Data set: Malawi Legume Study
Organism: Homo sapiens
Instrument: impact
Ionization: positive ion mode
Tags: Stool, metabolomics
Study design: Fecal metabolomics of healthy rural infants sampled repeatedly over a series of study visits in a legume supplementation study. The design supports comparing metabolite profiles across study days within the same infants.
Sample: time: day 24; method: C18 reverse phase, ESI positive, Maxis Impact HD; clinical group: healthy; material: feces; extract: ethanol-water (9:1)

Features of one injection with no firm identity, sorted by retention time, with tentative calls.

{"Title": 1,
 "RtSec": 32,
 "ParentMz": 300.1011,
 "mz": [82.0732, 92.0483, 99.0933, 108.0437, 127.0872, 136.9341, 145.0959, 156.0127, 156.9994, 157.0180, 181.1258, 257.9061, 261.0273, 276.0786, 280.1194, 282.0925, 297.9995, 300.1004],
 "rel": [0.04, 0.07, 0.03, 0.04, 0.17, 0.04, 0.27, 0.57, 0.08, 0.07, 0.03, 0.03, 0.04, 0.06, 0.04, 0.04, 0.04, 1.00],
 "ann": ["", "C6H6N+", "", "C6H6NO+", "C6H11N2O+", "", "", "C6H6NO2S+", "", "", "", "", "", "", "", "C12H16N3O3S+ (loss of H2O)", "", "C12H18N3O4S+ (precursor)"]}
-> Tentative composition C12H18N3O4S+.
Possible structures for C12H17N3O4S [M+H]+ (probability): 0.14 CCOC(=O)CC(C)=NNS(=O)(=O)c1ccc(N)cc1; 0.86 none of these

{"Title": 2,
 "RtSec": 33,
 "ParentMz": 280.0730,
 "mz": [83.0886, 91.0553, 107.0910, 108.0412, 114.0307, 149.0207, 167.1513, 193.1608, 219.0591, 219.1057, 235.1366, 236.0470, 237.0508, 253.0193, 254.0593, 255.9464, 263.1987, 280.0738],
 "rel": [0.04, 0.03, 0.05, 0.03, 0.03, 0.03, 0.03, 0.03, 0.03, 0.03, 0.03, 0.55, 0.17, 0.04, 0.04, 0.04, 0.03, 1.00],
 "ann": ["", "C7H7+", "", "", "", "C6H6NaO3+", "", "", "", "", "", "C8H11N3NaO2S+ (loss of C2H4O)", "", "", "", "", "", "C10H15N3NaO3S+ (precursor)"]}
-> Ion C10H15N3NaO3S+, likely [M+Na]+ of C10H15N3O3S; structure open. Another ion of the same compound would help confirm this.

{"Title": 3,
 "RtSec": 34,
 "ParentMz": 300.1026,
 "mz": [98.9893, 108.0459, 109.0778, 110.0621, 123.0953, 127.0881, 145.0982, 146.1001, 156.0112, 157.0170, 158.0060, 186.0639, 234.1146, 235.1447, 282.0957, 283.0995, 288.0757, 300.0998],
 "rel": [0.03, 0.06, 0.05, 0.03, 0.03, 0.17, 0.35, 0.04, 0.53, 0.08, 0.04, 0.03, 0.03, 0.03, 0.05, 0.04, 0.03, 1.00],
 "ann": ["C4H3OS+", "", "", "", "", "", "C6H13N2O2+", "", "C6H6NO2S+", "", "", "", "", "", "", "", "", "C12H18N3O4S+ (precursor)"]}
-> Ion C12H18N3O4S+, likely [M+H]+ of C12H17N3O4S; structure open. Likely class: Benzene and substituted derivatives.

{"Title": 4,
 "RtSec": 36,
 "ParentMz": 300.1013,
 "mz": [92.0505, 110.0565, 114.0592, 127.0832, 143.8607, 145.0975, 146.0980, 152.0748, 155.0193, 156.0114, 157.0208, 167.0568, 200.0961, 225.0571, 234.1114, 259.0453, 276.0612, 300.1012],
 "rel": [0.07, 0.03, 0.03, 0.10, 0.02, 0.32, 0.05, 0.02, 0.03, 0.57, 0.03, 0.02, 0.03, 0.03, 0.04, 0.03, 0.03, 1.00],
 "ann": ["C6H6N+", "", "", "", "", "C6H13N2O2+", "", "", "", "C6H6NO2S+", "", "", "", "C11H13O3S+ (loss of CH5N3O)", "", "", "", "C12H18N3O4S+ (precursor)"]}
-> Ion C12H18N3O4S+, likely [M+H]+ of C12H17N3O4S; structure open. Likely class: Benzene and substituted derivatives. A better scan would help confirm this.

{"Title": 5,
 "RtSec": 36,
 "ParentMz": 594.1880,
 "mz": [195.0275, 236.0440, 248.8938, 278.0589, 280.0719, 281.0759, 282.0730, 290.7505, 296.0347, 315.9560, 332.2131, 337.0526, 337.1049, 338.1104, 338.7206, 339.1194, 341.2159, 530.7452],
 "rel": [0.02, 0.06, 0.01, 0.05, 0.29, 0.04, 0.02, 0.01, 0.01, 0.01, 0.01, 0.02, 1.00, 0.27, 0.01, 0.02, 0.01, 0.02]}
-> No formula scored well. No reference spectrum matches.

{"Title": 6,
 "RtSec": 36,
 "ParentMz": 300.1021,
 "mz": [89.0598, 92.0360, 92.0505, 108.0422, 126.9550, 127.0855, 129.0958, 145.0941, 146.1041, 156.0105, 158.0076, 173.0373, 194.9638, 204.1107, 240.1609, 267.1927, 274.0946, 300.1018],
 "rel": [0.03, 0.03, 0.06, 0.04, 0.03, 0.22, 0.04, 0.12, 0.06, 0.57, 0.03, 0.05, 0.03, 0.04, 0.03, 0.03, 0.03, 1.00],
 "ann": ["C4H9O2+", "", "C6H6N+", "", "", "C6H11N2O+", "", "", "", "C6H6NO2S+", "", "C6H9N2O2S+", "", "", "", "", "", "C12H18N3O4S+ (precursor)"]}
-> Ion C12H18N3O4S+, likely [M+H]+ of C12H17N3O4S; structure open. Likely class: Benzene and substituted derivatives.

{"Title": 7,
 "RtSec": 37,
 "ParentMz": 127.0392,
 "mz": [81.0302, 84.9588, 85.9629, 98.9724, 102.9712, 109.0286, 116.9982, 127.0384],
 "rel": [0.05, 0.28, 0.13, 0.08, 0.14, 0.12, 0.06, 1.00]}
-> Tentative composition C6H7O3+. This spectrum alone may not be enough to confirm it.

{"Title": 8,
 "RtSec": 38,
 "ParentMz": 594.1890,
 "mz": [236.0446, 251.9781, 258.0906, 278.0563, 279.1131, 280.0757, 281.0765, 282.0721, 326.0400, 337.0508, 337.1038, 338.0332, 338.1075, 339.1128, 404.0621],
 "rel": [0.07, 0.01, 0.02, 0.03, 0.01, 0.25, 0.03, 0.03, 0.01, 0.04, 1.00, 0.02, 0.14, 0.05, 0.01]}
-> No formula scored well. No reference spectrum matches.

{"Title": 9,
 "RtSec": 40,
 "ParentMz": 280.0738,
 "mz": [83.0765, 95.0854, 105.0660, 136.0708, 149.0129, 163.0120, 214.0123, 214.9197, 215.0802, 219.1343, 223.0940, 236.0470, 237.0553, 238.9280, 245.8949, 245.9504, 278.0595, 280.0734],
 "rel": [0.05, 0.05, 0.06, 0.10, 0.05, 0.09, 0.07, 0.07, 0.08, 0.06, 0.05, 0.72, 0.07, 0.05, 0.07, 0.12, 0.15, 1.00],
 "ann": ["", "C7H11+", "C3H9N2O2+", "C3H10N3O3+", "", "C5H4N2NaO3+", "", "", "C10H12N2NaO2+ (loss of H3NOS)", "", "", "C8H11N3NaO2S+ (loss of C2H4O)", "", "", "", "", "", "C10H15N3NaO3S+ (precursor)"]}
-> Tentative composition C10H15N3NaO3S+. Another ion of the same compound would help confirm this.

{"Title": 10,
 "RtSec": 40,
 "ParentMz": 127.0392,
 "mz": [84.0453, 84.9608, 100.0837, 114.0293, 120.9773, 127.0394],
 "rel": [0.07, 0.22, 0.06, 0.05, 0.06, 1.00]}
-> Tentative composition C6H7O3+.

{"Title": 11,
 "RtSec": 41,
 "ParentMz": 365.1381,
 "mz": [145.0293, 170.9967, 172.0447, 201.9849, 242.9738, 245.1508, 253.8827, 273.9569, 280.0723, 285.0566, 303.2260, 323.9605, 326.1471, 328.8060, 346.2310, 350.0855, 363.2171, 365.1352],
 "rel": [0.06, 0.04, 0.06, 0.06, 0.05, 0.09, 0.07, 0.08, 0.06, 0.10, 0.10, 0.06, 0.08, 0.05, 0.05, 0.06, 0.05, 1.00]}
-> Composition C20H22NaO5+; not identified further. Another ion of the same compound would help confirm this.

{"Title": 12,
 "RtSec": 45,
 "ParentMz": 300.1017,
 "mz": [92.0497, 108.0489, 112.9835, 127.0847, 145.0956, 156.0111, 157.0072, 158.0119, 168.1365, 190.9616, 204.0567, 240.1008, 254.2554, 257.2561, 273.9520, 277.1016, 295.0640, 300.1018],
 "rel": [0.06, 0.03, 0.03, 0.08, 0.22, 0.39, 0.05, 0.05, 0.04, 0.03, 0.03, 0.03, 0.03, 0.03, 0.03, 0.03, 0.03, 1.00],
 "ann": ["C6H6N+", "C3H10NOS+", "", "", "", "C6H6NO2S+", "C5H5N2O2S+", "", "", "", "", "", "", "", "", "", "", "C12H18N3O4S+ (precursor)"]}
-> Ion C12H18N3O4S+, likely [M+H]+ of C12H17N3O4S; structure open.

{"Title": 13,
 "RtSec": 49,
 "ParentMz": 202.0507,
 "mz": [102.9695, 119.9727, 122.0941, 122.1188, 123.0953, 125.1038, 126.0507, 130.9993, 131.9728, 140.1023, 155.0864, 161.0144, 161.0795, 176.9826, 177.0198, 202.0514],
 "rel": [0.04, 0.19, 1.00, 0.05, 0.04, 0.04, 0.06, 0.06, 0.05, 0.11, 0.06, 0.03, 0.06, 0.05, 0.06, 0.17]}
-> Mass differences fit SO3 to 122.0941. No formula scored well. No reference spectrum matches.

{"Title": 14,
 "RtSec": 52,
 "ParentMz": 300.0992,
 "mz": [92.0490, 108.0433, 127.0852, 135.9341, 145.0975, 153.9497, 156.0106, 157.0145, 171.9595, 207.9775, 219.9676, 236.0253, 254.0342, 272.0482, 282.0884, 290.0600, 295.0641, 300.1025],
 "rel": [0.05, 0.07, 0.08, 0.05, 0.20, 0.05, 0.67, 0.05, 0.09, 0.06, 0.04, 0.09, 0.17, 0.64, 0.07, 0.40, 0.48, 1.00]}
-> Tentative composition C12H18N3O4S+. A better scan would help confirm this.

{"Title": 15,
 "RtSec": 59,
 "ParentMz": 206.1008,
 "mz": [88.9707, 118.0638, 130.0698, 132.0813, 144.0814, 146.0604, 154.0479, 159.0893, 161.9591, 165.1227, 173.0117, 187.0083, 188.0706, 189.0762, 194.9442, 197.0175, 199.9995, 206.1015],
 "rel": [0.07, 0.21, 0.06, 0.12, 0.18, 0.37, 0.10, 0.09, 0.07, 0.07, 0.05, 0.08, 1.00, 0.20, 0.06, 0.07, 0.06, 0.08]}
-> Low-mass fragments fit 144.0814 C10H10N+, 132.0813 C9H10N+. No formula scored well. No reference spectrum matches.

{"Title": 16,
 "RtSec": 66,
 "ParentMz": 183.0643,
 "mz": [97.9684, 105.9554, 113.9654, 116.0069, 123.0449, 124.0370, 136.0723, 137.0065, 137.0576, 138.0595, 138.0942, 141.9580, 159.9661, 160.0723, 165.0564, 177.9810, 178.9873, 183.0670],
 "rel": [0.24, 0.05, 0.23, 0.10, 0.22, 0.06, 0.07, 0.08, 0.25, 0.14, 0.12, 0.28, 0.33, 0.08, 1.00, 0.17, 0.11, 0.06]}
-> Composition C9H11O4+; not identified further. A better scan would help confirm this. Some main peaks are unassigned, so the spectrum may be mixed.

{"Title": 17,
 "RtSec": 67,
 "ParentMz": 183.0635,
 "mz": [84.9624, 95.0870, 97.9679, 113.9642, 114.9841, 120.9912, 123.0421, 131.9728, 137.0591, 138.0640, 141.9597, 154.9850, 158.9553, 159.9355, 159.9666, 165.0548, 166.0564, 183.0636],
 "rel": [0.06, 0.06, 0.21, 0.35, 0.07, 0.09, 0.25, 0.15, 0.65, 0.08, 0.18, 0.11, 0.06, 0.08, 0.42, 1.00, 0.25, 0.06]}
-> Composition C9H11O4+; not identified further. Some main peaks are unassigned, so the spectrum may be mixed.

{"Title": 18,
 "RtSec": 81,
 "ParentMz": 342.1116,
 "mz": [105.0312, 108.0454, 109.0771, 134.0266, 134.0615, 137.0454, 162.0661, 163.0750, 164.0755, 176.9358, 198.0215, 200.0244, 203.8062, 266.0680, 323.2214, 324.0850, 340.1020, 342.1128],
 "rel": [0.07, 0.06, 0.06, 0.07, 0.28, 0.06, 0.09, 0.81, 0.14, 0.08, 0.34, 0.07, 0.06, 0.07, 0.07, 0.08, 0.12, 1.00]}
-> Low-mass fragments fit 109.0771 C6H9N2+, 108.0454 C6H6NO+. No formula scored well. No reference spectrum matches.

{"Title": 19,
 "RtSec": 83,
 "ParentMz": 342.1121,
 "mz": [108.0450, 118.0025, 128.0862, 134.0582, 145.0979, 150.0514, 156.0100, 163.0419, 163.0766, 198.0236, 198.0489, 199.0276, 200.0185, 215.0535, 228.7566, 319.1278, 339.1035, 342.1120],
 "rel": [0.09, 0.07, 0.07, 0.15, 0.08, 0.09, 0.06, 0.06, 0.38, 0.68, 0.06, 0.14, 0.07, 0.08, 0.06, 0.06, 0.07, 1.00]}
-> Ranked ion formulas (unconfirmed): C14H20N3O5S+, score 0.16. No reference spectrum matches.

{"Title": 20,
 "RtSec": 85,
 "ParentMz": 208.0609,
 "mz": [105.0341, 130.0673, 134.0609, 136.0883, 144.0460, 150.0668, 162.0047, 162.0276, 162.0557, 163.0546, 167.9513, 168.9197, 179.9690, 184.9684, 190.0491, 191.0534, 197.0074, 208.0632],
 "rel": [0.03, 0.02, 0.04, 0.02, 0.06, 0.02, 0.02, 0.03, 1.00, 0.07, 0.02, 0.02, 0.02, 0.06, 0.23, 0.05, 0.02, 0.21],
 "ann": ["", "", "C8H8NO+ (loss of C2H2O3)", "", "", "", "", "", "C9H8NO2+ (loss of CH2O2)", "", "", "", "", "", "C10H8NO3+ (loss of H2O)", "", "", ""]}
-> Ion C10H10NO4+, likely [M+H]+ of C10H9NO4; structure open. A better scan would help confirm this.

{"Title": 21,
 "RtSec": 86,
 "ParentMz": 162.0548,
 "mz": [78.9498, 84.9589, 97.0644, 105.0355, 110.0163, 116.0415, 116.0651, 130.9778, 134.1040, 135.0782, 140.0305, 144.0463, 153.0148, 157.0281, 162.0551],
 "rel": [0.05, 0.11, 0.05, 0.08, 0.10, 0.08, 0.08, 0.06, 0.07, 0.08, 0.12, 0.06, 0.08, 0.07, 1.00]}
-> Tentative composition C9H8NO2+. A better scan would help confirm this.

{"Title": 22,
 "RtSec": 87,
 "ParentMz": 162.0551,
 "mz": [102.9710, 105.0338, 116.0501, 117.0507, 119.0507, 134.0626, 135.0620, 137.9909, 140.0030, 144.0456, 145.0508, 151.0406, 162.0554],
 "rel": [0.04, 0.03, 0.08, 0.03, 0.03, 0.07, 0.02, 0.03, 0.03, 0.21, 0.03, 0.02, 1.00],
 "ann": ["", "C7H5O+ (loss of C2H3NO)", "C8H6N+ (loss of CH2O2)", "", "", "", "", "", "", "C9H6NO+ (loss of H2O)", "", "", "C9H8NO2+ (precursor)"]}
-> Ion C9H8NO2+, likely [M+H]+ of C9H7NO2; structure open. A better scan would help confirm this.

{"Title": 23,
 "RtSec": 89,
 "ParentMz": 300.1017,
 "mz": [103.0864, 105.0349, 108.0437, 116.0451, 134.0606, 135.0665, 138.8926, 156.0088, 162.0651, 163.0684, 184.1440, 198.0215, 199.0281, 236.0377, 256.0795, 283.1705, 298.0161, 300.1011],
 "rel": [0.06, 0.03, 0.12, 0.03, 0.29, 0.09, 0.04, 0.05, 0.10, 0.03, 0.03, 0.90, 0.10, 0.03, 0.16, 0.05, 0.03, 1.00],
 "ann": ["C4H11N2O+", "", "C6H6NO+", "", "C8H8NO+", "", "", "", "C8H8N3O+", "", "", "C8H8NO3S+", "", "", "", "", "", "C12H18N3O4S+ (precursor)"]}
-> Ion C12H18N3O4S+, likely [M+H]+ of C12H17N3O4S; structure open. Likely class: Benzene and substituted derivatives.

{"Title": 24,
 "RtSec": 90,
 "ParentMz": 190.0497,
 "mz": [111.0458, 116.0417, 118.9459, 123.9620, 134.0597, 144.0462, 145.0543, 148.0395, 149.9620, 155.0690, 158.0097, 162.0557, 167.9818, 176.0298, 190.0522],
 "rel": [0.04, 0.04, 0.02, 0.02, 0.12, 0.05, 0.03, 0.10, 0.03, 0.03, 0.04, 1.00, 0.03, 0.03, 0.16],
 "ann": ["", "", "", "", "C8H8NO+ (loss of C2O2)", "", "", "C8H6NO2+ (loss of C2H2O)", "", "", "", "C9H8NO2+ (loss of CO)", "", "", "C10H8NO3+ (precursor)"]}
-> Ion C10H8NO3+, likely [M+H]+ of C10H7NO3; structure open. A better scan would help confirm this.

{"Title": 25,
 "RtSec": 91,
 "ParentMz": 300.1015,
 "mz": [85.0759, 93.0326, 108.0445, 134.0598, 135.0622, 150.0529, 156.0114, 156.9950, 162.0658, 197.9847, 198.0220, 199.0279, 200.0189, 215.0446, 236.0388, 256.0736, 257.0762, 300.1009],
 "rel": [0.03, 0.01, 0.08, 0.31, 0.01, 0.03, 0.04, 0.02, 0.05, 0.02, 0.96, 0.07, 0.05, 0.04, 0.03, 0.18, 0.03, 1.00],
 "ann": ["", "", "C6H6NO+", "C8H8NO+", "", "", "C6H6NO2S+", "", "C8H8N3O+", "", "C8H8NO3S+", "", "", "", "", "C10H14N3O3S+ (loss of C2H4O)", "", "C12H18N3O4S+ (precursor)"]}
-> Ion C12H18N3O4S+, likely [M+H]+ of C12H17N3O4S; structure open. Likely class: Benzene and substituted derivatives.
